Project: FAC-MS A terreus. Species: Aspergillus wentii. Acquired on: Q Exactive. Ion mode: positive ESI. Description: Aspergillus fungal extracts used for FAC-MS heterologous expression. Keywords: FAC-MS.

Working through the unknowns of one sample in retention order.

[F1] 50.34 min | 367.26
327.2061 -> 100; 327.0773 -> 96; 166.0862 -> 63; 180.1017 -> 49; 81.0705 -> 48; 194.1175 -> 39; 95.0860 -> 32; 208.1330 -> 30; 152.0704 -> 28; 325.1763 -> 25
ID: Low-mass fragments fit 166.0862 C9H12NO2+, 152.0704 C8H10NO2+.

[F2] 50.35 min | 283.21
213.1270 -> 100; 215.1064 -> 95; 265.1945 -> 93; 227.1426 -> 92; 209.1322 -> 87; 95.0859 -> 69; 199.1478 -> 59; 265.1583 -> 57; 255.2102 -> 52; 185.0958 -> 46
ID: Low-mass fragments fit 95.0859 C7H11+.

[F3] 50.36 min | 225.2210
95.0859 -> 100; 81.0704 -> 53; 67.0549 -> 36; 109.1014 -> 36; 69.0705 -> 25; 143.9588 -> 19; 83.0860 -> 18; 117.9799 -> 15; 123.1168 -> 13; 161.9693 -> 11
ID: Low-mass fragments fit 123.1168 C9H15+, 109.1014 C8H13+, 95.0859 C7H11+.

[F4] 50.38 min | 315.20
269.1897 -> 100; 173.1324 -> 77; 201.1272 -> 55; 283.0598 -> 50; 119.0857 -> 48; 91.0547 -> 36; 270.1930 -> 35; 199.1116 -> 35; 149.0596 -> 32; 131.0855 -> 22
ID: No confident match or formula.

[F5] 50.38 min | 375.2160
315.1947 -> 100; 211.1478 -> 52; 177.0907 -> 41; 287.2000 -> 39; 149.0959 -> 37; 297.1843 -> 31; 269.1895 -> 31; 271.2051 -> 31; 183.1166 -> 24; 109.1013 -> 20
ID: Reads as calcium adduct ion (CaC14H36N2O5Na+). (p = 0.57)

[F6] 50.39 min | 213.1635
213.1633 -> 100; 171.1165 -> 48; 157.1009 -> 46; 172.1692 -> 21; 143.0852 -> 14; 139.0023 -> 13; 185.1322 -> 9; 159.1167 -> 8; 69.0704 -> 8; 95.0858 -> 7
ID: Low-mass fragments fit 171.1165 C13H15+, 159.1167 C12H15+, 157.1009 C12H13+, 143.0852 C11H11+, 95.0858 C7H11+.

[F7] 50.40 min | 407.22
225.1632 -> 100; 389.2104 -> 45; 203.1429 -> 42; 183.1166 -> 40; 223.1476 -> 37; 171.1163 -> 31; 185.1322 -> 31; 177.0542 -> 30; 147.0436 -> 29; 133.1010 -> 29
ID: Low-mass fragments fit 171.1163 C13H15+, 133.1010 C10H13+.

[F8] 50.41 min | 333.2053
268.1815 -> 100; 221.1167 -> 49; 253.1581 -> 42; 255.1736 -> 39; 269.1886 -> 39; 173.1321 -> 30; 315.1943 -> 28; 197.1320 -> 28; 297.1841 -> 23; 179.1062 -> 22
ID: Low-mass fragments fit 173.1321 C13H17+.

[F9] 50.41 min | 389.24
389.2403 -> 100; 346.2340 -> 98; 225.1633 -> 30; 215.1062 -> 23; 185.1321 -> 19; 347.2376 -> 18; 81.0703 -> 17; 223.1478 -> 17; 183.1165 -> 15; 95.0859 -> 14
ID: No annotation.

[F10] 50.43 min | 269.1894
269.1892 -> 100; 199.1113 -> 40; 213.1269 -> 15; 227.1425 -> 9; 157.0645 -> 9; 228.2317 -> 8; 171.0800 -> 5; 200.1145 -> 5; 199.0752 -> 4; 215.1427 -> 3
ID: Low-mass fragments fit 171.0800 C12H11O+.

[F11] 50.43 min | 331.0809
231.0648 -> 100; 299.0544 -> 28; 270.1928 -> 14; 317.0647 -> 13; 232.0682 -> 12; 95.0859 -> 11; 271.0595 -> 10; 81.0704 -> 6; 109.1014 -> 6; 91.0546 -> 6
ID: Low-mass fragments fit 109.1014 C8H13+, 95.0859 C7H11+.

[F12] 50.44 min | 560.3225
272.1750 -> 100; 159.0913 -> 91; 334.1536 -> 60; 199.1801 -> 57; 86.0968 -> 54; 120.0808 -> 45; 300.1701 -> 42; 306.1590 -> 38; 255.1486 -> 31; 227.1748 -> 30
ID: Low-mass fragments fit 159.0913 C10H11N2+, 120.0808 C8H10N+. Often a marker: 159.0913 (tryptophan immonium), 120.0808 (phenylalanine immonium); isomers are possible.

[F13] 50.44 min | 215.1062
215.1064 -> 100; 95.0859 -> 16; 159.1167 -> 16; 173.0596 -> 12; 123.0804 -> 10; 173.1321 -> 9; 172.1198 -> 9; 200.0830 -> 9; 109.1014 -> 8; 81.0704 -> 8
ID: Low-mass fragments fit 159.1167 C12H15+, 123.0804 C8H11O+, 109.1014 C8H13+, 95.0859 C7H11+.

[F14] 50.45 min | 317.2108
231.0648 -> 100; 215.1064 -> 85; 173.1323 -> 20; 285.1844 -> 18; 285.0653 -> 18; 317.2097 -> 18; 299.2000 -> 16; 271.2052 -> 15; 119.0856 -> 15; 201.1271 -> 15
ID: Low-mass fragments fit 173.1323 C13H17+, 119.0856 C9H11+.

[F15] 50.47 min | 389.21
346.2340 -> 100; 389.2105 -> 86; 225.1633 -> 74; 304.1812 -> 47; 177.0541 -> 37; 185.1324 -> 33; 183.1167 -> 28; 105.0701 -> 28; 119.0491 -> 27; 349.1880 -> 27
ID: Low-mass fragments fit 105.0701 C8H9+.
